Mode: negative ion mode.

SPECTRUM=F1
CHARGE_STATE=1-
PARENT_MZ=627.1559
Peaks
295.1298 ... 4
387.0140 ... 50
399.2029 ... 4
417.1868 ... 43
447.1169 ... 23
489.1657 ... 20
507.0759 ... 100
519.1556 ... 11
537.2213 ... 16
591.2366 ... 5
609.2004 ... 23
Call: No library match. Tentative formulas, best first: C21H32N4O16P- 0.09. Observed at 28.5 min. Collision energy 35.

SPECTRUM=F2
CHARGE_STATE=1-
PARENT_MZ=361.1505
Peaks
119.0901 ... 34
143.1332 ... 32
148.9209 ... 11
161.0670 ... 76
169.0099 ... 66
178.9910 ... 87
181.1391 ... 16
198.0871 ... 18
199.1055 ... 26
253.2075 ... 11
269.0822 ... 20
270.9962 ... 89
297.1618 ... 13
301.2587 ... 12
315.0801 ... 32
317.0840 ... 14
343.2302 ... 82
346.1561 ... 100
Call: Tentative composition C16H25O9-. Another ion of the same compound would help confirm this. Some main peaks are unassigned, so the spectrum may be mixed. Observed at 28.5 min. Collision energy 35.

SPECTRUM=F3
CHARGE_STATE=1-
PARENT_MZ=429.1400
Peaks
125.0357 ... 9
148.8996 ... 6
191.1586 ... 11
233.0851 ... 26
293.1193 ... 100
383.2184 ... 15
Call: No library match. Tentative formulas, best first: C23H26ClN2O2S- 0.27. Observed at 28.5 min. Collision energy 35.

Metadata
Listed for the study as a whole: Petroselinum crispum, blank sample
Acquired on: LTQ-FT (Thermo Fisher Scientific)
This injection: tissue: shoot; treatment: greenhouse grown, 34S labeled; organism: Petroselinum crispum
Data set: LC-MS analysis of parsley
